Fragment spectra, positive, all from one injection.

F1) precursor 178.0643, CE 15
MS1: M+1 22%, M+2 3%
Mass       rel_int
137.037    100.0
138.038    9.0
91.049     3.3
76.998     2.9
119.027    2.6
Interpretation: Candidate ion formulas, none certain: C13H8N+ 0.79. If right, neutral C13H7N, [M+H]+. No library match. RT 541 s.

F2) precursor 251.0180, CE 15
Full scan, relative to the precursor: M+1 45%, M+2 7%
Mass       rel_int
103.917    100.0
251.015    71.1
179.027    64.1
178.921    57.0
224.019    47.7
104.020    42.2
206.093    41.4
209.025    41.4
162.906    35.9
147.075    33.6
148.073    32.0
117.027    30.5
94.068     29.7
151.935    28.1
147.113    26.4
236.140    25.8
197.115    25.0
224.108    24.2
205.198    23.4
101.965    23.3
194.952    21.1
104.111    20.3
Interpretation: Formula: undetermined. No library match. RT 541 s.

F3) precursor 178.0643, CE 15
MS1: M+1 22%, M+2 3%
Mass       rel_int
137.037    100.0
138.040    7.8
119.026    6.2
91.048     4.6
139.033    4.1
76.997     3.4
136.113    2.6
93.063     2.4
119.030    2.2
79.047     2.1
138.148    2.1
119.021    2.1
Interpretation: Candidate ion formulas, none certain: C13H8N+ 0.14. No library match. RT 542 s.

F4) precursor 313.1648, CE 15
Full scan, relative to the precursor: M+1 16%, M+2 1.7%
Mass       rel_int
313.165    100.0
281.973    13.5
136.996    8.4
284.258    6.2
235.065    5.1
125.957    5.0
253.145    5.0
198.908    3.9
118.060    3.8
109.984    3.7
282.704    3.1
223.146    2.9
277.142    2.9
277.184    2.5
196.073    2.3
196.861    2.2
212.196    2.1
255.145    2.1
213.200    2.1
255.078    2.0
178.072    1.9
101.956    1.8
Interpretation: Precursor loses 2 H2O to 277.142, C2H4O2 to 253.145. Formula: undetermined. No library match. RT 543 s.

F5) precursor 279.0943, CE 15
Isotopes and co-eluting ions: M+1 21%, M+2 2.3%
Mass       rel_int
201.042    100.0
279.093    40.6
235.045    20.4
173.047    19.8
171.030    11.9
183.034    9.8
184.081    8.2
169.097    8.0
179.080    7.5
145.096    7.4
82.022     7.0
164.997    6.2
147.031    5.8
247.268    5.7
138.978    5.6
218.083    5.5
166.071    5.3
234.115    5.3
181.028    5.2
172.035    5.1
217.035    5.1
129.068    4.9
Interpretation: The ion is C18H16OP+. Much of the strong signal is not assigned to this ion. RT 543 s.

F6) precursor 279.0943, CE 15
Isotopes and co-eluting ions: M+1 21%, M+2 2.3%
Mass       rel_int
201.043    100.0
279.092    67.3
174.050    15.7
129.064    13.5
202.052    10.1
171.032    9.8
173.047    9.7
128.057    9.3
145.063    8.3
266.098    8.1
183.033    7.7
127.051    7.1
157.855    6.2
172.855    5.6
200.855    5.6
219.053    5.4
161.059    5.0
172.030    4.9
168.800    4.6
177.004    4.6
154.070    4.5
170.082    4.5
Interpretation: The ion is C18H16OP+. Much of the strong signal is not assigned to this ion. RT 545 s.

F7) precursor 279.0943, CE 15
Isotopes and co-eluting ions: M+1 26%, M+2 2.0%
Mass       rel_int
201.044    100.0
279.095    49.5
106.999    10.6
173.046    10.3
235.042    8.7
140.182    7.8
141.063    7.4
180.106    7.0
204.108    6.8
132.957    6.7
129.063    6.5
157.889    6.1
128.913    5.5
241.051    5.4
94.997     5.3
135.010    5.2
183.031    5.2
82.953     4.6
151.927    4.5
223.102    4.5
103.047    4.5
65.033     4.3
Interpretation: [M+H]+ of C18H15OP; best candidate, uncertain: Triphenylphosphine oxide, O=P(c1ccccc1)(c1ccccc1)c1ccccc1. Likely class: Benzene and substituted derivatives. RT 546 s.
Possible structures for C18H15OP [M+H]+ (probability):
Triphenylphosphine oxide, O=P(c1ccccc1)(c1ccccc1)c1ccccc1: 0.62
2-diphenylphosphanylphenol, Oc1ccccc1P(c1ccccc1)c1ccccc1: 0.04
4-diphenylphosphanylphenol, Oc1ccc(P(c2ccccc2)c2ccccc2)cc1: 0.04
other: 0.30
Assigned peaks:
279.095 C18H16OP+ precursor
201.044 C12H10OP+ loss of C6H6

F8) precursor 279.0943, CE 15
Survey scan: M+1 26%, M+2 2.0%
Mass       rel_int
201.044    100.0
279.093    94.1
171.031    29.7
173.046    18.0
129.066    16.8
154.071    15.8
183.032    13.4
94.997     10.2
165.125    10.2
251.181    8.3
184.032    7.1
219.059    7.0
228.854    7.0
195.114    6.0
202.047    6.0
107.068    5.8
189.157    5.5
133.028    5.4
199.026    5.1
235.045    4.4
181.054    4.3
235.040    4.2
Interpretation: [M+H]+ of C18H15OP; best candidate, uncertain: Triphenylphosphine oxide, O=P(c1ccccc1)(c1ccccc1)c1ccccc1. RT 547 s.

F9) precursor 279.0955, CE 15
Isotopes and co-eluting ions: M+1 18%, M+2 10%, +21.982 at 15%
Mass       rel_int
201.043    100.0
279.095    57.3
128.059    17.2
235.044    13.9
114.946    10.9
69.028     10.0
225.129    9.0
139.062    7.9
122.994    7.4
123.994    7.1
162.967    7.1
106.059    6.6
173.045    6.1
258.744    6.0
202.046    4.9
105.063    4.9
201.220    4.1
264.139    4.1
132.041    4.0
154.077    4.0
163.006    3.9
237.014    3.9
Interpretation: Ion formula probably C18H16OP+. Much of the strong signal is not assigned to this ion. RT 548 s.

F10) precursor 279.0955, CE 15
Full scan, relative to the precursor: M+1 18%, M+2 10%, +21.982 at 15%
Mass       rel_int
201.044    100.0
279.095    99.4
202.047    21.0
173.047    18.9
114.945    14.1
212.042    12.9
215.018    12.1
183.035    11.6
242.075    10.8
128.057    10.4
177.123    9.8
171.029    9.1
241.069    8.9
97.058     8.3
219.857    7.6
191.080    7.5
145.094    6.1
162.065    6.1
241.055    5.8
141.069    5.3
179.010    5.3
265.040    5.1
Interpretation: [M+H]+ of C18H15OP; best candidate, uncertain: Triphenylphosphine oxide, O=P(c1ccccc1)(c1ccccc1)c1ccccc1. RT 549 s.
Possible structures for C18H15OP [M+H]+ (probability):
Triphenylphosphine oxide, O=P(c1ccccc1)(c1ccccc1)c1ccccc1: 0.62
other: 0.38
Assigned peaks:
279.095 C18H16OP+ precursor
201.044 C12H10OP+ loss of C6H6

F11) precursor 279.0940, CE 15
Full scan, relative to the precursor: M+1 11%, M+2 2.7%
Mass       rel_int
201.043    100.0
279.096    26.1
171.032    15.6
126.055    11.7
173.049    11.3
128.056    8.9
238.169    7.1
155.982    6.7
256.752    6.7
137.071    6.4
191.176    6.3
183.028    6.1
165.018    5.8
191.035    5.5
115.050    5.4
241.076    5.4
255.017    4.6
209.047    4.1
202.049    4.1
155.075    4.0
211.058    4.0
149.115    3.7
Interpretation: [M+H]+ of C18H15OP; best candidate, uncertain: Triphenylphosphine oxide, O=P(c1ccccc1)(c1ccccc1)c1ccccc1. Likely class: Benzene and substituted derivatives. RT 550 s.
Possible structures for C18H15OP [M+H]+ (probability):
Triphenylphosphine oxide, O=P(c1ccccc1)(c1ccccc1)c1ccccc1: 0.62
other: 0.38
Assigned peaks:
241.076 C15H14OP+ loss of C3H2
201.043 C12H10OP+ loss of C6H6

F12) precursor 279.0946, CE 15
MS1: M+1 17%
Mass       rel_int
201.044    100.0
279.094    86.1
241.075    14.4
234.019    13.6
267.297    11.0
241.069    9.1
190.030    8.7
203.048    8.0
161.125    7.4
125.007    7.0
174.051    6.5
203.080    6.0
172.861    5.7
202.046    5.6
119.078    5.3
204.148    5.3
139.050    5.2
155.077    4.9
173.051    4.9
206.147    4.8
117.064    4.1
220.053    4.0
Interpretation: [M+H]+ of C18H15OP; best candidate, uncertain: Triphenylphosphine oxide, O=P(c1ccccc1)(c1ccccc1)c1ccccc1. RT 552 s.
Possible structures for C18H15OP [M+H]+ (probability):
Triphenylphosphine oxide, O=P(c1ccccc1)(c1ccccc1)c1ccccc1: 0.62
other: 0.38
Assigned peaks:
279.094 C18H16OP+ precursor
241.075 C15H14OP+ loss of C3H2
201.044 C12H10OP+ loss of C6H6

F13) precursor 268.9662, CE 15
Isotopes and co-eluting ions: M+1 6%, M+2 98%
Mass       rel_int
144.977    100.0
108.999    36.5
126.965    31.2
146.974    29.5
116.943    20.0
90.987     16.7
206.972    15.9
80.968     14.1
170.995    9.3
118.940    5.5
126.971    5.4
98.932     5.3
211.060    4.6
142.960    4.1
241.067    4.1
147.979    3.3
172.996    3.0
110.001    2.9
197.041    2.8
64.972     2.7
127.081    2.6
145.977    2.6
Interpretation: Ion formula probably C6H13Cl3O3P+. Much of the strong signal is not assigned to this ion. RT 552 s.

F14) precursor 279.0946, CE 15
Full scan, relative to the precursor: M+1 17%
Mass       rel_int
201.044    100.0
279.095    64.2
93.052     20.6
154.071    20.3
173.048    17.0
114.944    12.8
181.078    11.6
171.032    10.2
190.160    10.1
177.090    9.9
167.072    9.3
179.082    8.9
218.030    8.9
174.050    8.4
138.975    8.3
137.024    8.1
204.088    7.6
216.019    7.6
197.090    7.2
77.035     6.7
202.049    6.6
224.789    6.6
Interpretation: [M+H]+ of C18H15OP; best candidate, uncertain: Triphenylphosphine oxide, O=P(c1ccccc1)(c1ccccc1)c1ccccc1. RT 552 s.

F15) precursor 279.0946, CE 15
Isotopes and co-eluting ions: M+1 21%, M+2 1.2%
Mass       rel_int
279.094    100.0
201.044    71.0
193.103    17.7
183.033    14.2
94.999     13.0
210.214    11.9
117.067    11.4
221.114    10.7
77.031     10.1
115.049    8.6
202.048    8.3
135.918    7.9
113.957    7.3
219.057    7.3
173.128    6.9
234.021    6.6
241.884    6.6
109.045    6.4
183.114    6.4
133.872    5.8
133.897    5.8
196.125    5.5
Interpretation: [M+H]+ of C18H15OP; best candidate, uncertain: Triphenylphosphine oxide, O=P(c1ccccc1)(c1ccccc1)c1ccccc1. RT 553 s.

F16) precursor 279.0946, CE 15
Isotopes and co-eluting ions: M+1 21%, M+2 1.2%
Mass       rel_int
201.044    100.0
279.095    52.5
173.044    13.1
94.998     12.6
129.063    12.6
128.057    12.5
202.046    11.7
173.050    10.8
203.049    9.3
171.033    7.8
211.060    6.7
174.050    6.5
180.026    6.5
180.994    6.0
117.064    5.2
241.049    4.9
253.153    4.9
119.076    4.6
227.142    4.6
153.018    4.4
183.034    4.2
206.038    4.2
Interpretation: [M+H]+ of C18H15OP; best candidate, uncertain: Triphenylphosphine oxide, O=P(c1ccccc1)(c1ccccc1)c1ccccc1. RT 554 s.
Possible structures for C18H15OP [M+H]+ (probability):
Triphenylphosphine oxide, O=P(c1ccccc1)(c1ccccc1)c1ccccc1: 0.62
other: 0.38
Assigned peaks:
279.095 C18H16OP+ precursor
201.044 C12H10OP+ loss of C6H6

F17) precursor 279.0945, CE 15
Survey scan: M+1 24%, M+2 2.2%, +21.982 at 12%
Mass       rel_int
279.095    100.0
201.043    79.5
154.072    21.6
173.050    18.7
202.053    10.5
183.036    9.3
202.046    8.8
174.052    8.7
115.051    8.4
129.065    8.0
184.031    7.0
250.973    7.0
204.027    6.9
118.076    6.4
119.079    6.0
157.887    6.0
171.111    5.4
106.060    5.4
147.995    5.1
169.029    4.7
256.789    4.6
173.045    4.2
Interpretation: Ion formula probably C18H16OP+. RT 555 s.

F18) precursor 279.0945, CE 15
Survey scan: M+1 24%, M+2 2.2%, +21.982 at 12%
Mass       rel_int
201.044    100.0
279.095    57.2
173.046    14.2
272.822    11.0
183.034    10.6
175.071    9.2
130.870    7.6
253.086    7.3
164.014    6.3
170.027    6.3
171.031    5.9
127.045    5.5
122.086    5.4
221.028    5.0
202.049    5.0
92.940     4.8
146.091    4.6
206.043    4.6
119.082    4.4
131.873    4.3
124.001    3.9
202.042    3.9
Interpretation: [M+H]+ of C18H15OP; best candidate, uncertain: Triphenylphosphine oxide, O=P(c1ccccc1)(c1ccccc1)c1ccccc1. RT 556 s.
Possible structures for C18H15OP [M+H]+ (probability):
Triphenylphosphine oxide, O=P(c1ccccc1)(c1ccccc1)c1ccccc1: 0.62
other: 0.38
Assigned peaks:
279.095 C18H16OP+ precursor
201.044 C12H10OP+ loss of C6H6

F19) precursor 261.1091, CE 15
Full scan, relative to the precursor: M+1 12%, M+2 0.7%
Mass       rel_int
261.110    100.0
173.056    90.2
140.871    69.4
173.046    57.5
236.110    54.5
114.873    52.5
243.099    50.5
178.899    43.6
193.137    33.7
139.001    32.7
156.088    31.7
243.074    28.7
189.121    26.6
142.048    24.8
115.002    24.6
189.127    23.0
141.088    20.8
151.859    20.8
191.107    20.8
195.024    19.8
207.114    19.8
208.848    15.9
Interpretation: Precursor loses H2O to 243.099. Formula: undetermined. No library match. RT 559 s.

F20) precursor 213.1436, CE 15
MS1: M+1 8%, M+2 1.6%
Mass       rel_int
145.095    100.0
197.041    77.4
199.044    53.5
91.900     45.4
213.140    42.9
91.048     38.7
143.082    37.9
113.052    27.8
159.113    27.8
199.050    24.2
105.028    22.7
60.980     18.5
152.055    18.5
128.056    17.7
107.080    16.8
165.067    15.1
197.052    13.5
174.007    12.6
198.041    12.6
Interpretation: Precursor loses 3 H2O to 159.113. Formula: undetermined. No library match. RT 559 s.

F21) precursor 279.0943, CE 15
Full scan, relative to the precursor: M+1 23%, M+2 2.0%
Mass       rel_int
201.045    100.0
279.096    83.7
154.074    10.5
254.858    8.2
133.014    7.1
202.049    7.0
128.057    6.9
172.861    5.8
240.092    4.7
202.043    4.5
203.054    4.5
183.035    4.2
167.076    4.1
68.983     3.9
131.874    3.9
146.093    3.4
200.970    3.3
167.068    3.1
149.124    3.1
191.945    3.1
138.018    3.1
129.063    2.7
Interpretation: [M+H]+ of C18H15OP; best candidate, uncertain: Triphenylphosphine oxide, O=P(c1ccccc1)(c1ccccc1)c1ccccc1. RT 561 s.
Possible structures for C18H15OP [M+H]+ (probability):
Triphenylphosphine oxide, O=P(c1ccccc1)(c1ccccc1)c1ccccc1: 0.62
other: 0.38
Assigned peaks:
201.045 C12H10OP+ loss of C6H6

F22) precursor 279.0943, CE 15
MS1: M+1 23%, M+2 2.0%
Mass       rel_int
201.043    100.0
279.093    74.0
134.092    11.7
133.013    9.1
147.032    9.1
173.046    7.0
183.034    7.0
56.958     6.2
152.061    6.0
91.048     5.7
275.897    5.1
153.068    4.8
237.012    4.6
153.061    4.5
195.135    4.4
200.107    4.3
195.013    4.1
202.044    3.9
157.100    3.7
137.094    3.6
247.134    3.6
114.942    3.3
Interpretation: The ion is C18H16OP+. Much of the strong signal is not assigned to this ion. RT 562 s.

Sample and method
Instrument: Waters SYNAPT G2-S
